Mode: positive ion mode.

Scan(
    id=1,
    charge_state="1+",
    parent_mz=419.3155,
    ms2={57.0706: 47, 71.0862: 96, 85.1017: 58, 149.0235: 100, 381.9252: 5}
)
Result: Ranked ion formulas (unconfirmed): C26H43O4+ (score 0.81, explains 75%). The first would be C26H42O4 as [M+H]+. If C26H43O4+: fragment formulas: 149.0235 C8H5O3+, 85.1017 C6H13+, 71.0862 C5H11+, 57.0706 C4H9+. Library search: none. Retention 13.3 min.

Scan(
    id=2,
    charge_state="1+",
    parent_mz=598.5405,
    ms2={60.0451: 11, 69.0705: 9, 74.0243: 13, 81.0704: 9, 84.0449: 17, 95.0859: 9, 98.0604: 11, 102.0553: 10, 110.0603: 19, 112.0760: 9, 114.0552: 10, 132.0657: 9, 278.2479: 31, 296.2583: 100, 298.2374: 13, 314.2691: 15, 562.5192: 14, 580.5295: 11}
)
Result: A weak lead: Cer 36:1;O4, C36H71NO5, [M+H]+. Retention 13.3 min.
Assigned peaks: 60.0451: C2H6NO+ | 69.0705: C5H9+ | 74.0243: C2H4NO2+ | 81.0704: C6H9+ | 84.0449: C4H6NO+ | 95.0859: C7H11+ | 98.0604: C5H8NO+ | 102.0553: C4H8NO2+ | 110.0603: C6H8NO+ | 112.0760: C6H10NO+ | 114.0552: C5H8NO2+ | 132.0657: C5H10NO3+ | 278.2479: C18H32NO+ | 296.2583: C18H34NO2+ | 314.2691: C18H36NO3+ | 562.5192: C36H68NO3+ (loss of 2 H2O)

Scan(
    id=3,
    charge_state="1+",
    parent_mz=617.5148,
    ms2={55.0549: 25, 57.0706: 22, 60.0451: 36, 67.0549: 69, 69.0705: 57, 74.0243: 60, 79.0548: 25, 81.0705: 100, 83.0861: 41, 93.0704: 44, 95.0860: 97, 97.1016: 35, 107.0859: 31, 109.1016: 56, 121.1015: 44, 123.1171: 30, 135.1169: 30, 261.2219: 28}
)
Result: Ion formula probably C39H69O5+. Retention 13.3 min.
Assigned peaks: 55.0549: C4H7+ | 57.0706: C4H9+ | 67.0549: C5H7+ | 69.0705: C5H9+ | 79.0548: C6H7+ | 81.0705: C6H9+ | 83.0861: C6H11+ | 93.0704: C7H9+ | 95.0860: C7H11+ | 97.1016: C7H13+ | 107.0859: C8H11+ | 109.1016: C8H13+ | 121.1015: C9H13+ | 123.1171: C9H15+ | 135.1169: C10H15+ | 261.2219: C18H29O+

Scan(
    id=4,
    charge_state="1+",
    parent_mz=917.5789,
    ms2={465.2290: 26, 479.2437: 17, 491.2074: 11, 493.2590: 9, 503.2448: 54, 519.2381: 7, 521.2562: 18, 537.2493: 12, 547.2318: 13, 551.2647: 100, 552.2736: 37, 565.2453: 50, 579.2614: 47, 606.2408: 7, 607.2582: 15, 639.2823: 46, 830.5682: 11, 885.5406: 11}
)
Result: Ion formula probably C56H77N4O7+. Retention 13.3 min.
Assigned peaks: 479.2437: C29H35O6+ | 491.2074: C29H31O7+ | 493.2590: C30H37O6+ | 537.2493: C29H35N3O7+• | 547.2318: C30H33N3O7+• | 551.2647: C30H37N3O7+• | 552.2736: C30H38N3O7+ | 565.2453: C33H33N4O5+ | 579.2614: C34H35N4O5+ | 639.2823: C36H39N4O7+
Chance of each structure for C56H76N4O7 [M+H]+: C=Cc1c(C)c2cc3nc(c4c5nc(cc6[nH]c(cc1[nH]2)c(C)c6CC)C(C)=C5C(=O)OC4(OC)C(=O)OC)C(CCC(=O)OCC=C(C)CCCC(C)CCCC(C)CCCC(C)C)C3C, p=0.27 | C=Cc1c2[nH]c(c1C)C=C1N=C(C(=C(O)C(=O)OC)C3=NC(=CC4=NC(=C2)C(C)=C4CC)C(C)=C3C(=O)OC)C(CCC(=O)OCC=C(C)CCCC(C)CCCC(C)CCCC(C)C)C1C, p=0.04 | not listed, p=0.69

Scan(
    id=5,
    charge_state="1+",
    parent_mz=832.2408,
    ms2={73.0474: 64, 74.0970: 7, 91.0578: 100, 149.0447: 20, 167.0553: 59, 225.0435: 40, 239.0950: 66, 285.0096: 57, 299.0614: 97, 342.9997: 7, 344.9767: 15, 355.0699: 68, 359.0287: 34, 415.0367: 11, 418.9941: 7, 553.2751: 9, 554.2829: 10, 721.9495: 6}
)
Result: Likely siloxane background ion. Retention 13.4 min.

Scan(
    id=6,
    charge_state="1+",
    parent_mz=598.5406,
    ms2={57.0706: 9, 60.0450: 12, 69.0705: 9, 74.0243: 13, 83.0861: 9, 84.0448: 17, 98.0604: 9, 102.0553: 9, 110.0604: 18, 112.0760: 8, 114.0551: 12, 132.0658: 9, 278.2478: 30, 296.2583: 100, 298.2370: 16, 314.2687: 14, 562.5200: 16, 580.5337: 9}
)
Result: A weak lead: Cer 36:1;O4, C36H71NO5, [M+H]+. Retention 13.4 min.
Assigned peaks: 57.0706: C4H9+ | 60.0450: C2H6NO+ | 69.0705: C5H9+ | 74.0243: C2H4NO2+ | 83.0861: C6H11+ | 84.0448: C4H6NO+ | 98.0604: C5H8NO+ | 102.0553: C4H8NO2+ | 110.0604: C6H8NO+ | 112.0760: C6H10NO+ | 114.0551: C5H8NO2+ | 132.0658: C5H10NO3+ | 278.2478: C18H32NO+ | 296.2583: C18H34NO2+ | 562.5200: C36H68NO3+ (loss of 2 H2O)

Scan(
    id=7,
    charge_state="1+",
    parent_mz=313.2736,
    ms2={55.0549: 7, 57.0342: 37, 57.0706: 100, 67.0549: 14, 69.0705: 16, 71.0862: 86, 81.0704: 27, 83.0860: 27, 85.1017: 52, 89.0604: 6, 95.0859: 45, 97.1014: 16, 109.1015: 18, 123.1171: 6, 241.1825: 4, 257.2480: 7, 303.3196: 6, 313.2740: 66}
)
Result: Probably MG 16:0, C19H38O4, as [M+H-H2O]+. Retention 13.4 min.
Assigned peaks: 55.0549: C4H7+ | 57.0342: C3H5O+ | 57.0706: C4H9+ | 67.0549: C5H7+ | 69.0705: C5H9+ | 71.0862: C5H11+ | 81.0704: C6H9+ | 83.0860: C6H11+ | 85.1017: C6H13+ | 95.0859: C7H11+ | 97.1014: C7H13+ | 109.1015: C8H13+ | 123.1171: C9H15+ | 257.2480: C16H33O2+ (loss of C3H4O) | 313.2740: C19H37O3+ precursor

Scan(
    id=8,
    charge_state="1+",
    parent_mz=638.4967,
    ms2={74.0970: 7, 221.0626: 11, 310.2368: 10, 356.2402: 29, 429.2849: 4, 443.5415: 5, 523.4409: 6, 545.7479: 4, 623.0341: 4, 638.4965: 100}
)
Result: Ion formula C35H69NNaO7+; adduct and structure open. This ion alone may not settle the call. Retention 13.4 min.

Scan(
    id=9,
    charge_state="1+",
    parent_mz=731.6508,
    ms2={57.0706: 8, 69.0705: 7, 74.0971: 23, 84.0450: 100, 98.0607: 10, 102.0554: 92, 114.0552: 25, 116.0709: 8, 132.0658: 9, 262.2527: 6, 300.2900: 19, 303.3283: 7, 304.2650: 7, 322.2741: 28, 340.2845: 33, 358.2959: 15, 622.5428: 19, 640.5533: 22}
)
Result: By mass alone: 132.0658 C5H10NO3+, 116.0709 C5H10NO2+, 114.0552 C5H8NO2+, 102.0554 C4H8NO2+, 98.0607 C5H8NO+, 84.0450 C4H6NO+, 74.0971 C4H12N+, 69.0705 C5H9+. Ranked ion formulas (unconfirmed): C42H87N2O7+ (score 0.35, explains 80%). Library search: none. Retention 13.4 min.

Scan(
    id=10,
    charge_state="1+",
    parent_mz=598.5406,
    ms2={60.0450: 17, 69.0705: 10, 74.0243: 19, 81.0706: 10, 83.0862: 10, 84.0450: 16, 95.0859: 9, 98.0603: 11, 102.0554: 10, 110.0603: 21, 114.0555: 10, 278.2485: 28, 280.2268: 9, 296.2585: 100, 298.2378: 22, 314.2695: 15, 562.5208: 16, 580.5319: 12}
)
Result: A weak lead: Cer 36:1;O4, C36H71NO5, [M+H]+. Retention 13.5 min.
Assigned peaks: 60.0450: C2H6NO+ | 69.0705: C5H9+ | 74.0243: C2H4NO2+ | 81.0706: C6H9+ | 83.0862: C6H11+ | 84.0450: C4H6NO+ | 95.0859: C7H11+ | 98.0603: C5H8NO+ | 102.0554: C4H8NO2+ | 110.0603: C6H8NO+ | 114.0555: C5H8NO2+ | 278.2485: C18H32NO+ | 296.2585: C18H34NO2+ | 298.2378: C17H32NO3+ | 314.2695: C18H36NO3+ | 562.5208: C36H68NO3+ (loss of 2 H2O) | 580.5319: C36H70NO4+ (loss of H2O)

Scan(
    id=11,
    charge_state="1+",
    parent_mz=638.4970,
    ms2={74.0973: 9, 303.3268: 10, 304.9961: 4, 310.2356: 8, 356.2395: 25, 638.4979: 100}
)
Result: Ion formula C35H69NNaO7+; adduct and structure open. This ion alone may not settle the call. Retention 13.5 min.

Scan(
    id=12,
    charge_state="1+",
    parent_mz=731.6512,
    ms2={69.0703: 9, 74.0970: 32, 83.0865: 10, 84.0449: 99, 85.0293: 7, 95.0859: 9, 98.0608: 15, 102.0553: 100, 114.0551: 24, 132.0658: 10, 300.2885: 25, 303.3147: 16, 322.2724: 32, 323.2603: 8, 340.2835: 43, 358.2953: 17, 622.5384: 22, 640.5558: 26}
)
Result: By mass alone: 132.0658 C5H10NO3+, 114.0551 C5H8NO2+, 102.0553 C4H8NO2+, 98.0608 C5H8NO+, 95.0859 C7H11+, 84.0449 C4H6NO+, 74.0970 C4H12N+, 69.0703 C5H9+. Formula: undetermined. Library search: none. Retention 13.6 min.

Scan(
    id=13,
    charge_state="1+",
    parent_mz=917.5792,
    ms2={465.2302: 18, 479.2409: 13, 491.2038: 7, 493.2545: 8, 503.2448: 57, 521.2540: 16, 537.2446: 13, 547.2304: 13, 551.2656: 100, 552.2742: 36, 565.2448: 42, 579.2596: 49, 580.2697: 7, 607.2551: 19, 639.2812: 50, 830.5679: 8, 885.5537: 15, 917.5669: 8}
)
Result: Ion formula probably C56H77N4O7+. Retention 13.6 min.
Assigned peaks: 465.2302: C29H29N4O2+ | 493.2545: C37H33O+ | 521.2540: C31H37O7+ | 551.2656: C33H35N4O4+ | 552.2742: C33H36N4O4+• | 565.2448: C33H33N4O5+ | 607.2551: C35H35N4O6+ | 639.2812: C36H39N4O7+ | 885.5537: C55H73N4O6+ (loss of CH4O)
Chance of each structure for C56H76N4O7 [M+H]+: C=Cc1c(C)c2cc3nc(c4c5nc(cc6[nH]c(cc1[nH]2)c(C)c6CC)C(C)=C5C(=O)OC4(OC)C(=O)OC)C(CCC(=O)OCC=C(C)CCCC(C)CCCC(C)CCCC(C)C)C3C, p=0.27 | C=Cc1c2[nH]c(c1C)C=C1N=C(C(=C(O)C(=O)OC)C3=NC(=CC4=NC(=C2)C(C)=C4CC)C(C)=C3C(=O)OC)C(CCC(=O)OCC=C(C)CCCC(C)CCCC(C)CCCC(C)C)C1C, p=0.04 | not listed, p=0.69

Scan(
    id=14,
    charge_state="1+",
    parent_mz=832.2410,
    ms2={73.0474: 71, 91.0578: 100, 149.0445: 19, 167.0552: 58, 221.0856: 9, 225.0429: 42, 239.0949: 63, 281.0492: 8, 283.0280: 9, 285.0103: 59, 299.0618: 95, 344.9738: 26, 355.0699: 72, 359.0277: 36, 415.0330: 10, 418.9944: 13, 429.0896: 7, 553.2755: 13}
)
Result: Likely siloxane background ion. Retention 13.6 min.

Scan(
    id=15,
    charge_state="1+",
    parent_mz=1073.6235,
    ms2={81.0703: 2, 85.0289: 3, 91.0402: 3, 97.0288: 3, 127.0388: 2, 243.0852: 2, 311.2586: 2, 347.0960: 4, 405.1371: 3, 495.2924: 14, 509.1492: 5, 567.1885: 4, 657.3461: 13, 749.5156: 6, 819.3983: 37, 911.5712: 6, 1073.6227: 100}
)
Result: Mass differences fit C6H10O5 to 911.5712. By mass alone: 97.0288 C5H5O2+, 85.0289 C4H5O2+, 81.0703 C6H9+. Formula: undetermined. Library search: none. Retention 13.6 min.

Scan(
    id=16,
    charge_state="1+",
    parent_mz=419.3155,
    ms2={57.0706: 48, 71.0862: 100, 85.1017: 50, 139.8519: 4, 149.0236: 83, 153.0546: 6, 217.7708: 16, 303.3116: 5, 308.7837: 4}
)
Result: Ranked ion formulas (unconfirmed): C26H43O4+ (score 0.83, explains 62%). The first would be C26H42O4 as [M+H]+. If C26H43O4+: fragment formulas: 153.0546 C8H9O3+, 149.0236 C8H5O3+, 85.1017 C6H13+, 71.0862 C5H11+, 57.0706 C4H9+. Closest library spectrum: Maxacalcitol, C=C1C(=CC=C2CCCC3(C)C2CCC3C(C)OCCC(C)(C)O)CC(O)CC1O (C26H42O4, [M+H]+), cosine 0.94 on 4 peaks; too weak to name it. Retention 13.6 min.

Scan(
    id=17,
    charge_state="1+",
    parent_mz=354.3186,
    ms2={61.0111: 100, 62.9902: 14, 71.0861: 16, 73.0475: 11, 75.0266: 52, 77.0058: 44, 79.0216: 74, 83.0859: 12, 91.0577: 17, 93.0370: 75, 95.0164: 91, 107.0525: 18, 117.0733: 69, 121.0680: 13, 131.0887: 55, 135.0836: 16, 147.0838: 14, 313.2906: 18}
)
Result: By mass alone: 83.0859 C6H11+, 71.0861 C5H11+. Formula: undetermined. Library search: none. Retention 13.6 min.

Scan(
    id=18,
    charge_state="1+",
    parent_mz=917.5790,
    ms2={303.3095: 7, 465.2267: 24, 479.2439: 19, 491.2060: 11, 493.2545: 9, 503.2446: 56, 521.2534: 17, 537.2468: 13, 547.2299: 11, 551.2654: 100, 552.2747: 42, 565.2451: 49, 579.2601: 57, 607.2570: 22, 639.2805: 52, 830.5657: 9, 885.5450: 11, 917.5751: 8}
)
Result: Ion formula probably C56H77N4O7+. Retention 13.7 min.
Assigned peaks: 465.2267: C26H31N3O5+• | 479.2439: C29H35O6+ | 491.2060: C27H29N3O6+• | 493.2545: C37H33O+ | 537.2468: C29H35N3O7+• | 551.2654: C33H35N4O4+ | 565.2451: C33H33N4O5+ | 579.2601: C34H35N4O5+ | 607.2570: C35H35N4O6+ | 917.5751: C56H77N4O7+ precursor
Chance of each structure for C56H76N4O7 [M+H]+: C=Cc1c(C)c2cc3nc(c4c5nc(cc6[nH]c(cc1[nH]2)c(C)c6CC)C(C)=C5C(=O)OC4(OC)C(=O)OC)C(CCC(=O)OCC=C(C)CCCC(C)CCCC(C)CCCC(C)C)C3C, p=0.27 | C=Cc1c2[nH]c(c1C)C=C1N=C(C(=C(O)C(=O)OC)C3=NC(=CC4=NC(=C2)C(C)=C4CC)C(C)=C3C(=O)OC)C(CCC(=O)OCC=C(C)CCCC(C)CCCC(C)CCCC(C)C)C1C, p=0.04 | not listed, p=0.69

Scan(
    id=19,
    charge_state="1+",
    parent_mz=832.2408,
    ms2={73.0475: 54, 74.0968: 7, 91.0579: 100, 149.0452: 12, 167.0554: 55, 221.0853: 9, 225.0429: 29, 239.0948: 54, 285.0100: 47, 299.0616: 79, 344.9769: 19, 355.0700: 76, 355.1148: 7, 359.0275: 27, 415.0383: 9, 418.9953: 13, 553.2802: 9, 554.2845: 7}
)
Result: Likely siloxane background ion. Retention 13.7 min.

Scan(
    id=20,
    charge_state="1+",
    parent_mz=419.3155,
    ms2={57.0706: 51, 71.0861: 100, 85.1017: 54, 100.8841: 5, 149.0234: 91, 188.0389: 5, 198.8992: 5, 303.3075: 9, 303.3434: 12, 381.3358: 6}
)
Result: Ranked ion formulas (unconfirmed): C26H43O4+ (score 0.84, explains 54%). The first would be C26H42O4 as [M+H]+. If C26H43O4+: fragment formulas: 149.0234 C8H5O3+, 85.1017 C6H13+, 71.0861 C5H11+, 57.0706 C4H9+. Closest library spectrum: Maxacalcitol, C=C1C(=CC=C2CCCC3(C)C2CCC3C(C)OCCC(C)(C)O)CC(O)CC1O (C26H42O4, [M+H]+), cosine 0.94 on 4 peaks; too weak to name it. Retention 13.7 min.

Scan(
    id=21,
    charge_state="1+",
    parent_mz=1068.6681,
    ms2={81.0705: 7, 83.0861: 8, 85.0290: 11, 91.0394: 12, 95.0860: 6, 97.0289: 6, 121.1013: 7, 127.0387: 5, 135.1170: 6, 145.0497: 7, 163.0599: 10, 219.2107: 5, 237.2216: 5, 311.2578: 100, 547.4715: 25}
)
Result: By mass alone: 135.1170 C10H15+, 121.1013 C9H13+, 97.0289 C5H5O2+, 95.0860 C7H11+, 91.0394 C3H7O3+, 85.0290 C4H5O2+, 83.0861 C6H11+, 81.0705 C6H9+. Formula: undetermined. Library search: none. Retention 13.7 min.

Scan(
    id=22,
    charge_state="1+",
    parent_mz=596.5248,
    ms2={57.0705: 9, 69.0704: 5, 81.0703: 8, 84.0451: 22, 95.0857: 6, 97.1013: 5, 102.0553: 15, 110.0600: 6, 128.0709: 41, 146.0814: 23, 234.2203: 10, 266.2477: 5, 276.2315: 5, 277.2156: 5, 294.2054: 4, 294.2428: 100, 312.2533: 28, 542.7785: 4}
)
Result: Ion formula probably C36H70NO5+. Retention 13.7 min.
Assigned peaks: 57.0705: C4H9+ | 69.0704: C5H9+ | 81.0703: C6H9+ | 84.0451: C4H6NO+ | 95.0857: C7H11+ | 97.1013: C7H13+ | 102.0553: C4H8NO2+ | 110.0600: C6H8NO+ | 128.0709: C6H10NO2+ | 146.0814: C6H12NO3+ | 266.2477: C17H32NO+ | 294.2428: C18H32NO2+ | 312.2533: C18H34NO3+

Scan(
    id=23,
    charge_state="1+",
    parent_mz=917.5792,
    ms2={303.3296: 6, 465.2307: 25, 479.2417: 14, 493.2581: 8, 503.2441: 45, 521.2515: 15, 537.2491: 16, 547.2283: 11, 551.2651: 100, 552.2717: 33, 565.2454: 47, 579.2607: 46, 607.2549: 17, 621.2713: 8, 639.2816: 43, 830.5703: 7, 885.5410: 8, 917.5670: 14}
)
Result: Ion formula probably C56H77N4O7+. Retention 13.8 min.
Assigned peaks: 465.2307: C29H29N4O2+ | 479.2417: C27H33N3O5+• | 537.2491: C29H35N3O7+• | 551.2651: C33H35N4O4+ | 552.2717: C30H38N3O7+ | 565.2454: C33H33N4O5+ | 579.2607: C34H35N4O5+ | 607.2549: C35H35N4O6+ | 621.2713: C36H37N4O6+ | 639.2816: C36H39N4O7+
Chance of each structure for C56H76N4O7 [M+H]+: C=Cc1c(C)c2cc3nc(c4c5nc(cc6[nH]c(cc1[nH]2)c(C)c6CC)C(C)=C5C(=O)OC4(OC)C(=O)OC)C(CCC(=O)OCC=C(C)CCCC(C)CCCC(C)CCCC(C)C)C3C, p=0.27 | C=Cc1c2[nH]c(c1C)C=C1N=C(C(=C(O)C(=O)OC)C3=NC(=CC4=NC(=C2)C(C)=C4CC)C(C)=C3C(=O)OC)C(CCC(=O)OCC=C(C)CCCC(C)CCCC(C)CCCC(C)C)C1C, p=0.04 | not listed, p=0.69

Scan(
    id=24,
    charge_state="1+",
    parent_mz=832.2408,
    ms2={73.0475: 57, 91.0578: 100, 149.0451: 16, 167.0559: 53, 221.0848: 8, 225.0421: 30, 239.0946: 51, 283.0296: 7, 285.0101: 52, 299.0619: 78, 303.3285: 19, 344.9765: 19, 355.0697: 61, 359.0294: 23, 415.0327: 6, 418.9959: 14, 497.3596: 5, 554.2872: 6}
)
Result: Likely siloxane background ion. Retention 13.8 min.

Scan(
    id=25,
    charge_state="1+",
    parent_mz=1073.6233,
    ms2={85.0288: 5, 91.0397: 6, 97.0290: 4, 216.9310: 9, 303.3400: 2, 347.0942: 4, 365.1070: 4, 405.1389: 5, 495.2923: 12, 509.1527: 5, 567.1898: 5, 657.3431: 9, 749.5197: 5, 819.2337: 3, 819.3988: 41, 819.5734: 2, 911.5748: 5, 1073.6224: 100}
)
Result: Mass differences fit C6H10O5 to 911.5748, C12H20O10 to 749.5197. By mass alone: 97.0290 C5H5O2+, 91.0397 C3H7O3+, 85.0288 C4H5O2+. Formula: undetermined. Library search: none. Retention 13.8 min.

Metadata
Sample origin: Mastigocladus laminosus SAG 4.84
Acquired on: Q Exactive HF
Preparation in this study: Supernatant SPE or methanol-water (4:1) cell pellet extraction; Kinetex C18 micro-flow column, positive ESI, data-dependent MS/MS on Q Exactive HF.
Extract: methanol-water (4:1)
Material: cell pellet
Method: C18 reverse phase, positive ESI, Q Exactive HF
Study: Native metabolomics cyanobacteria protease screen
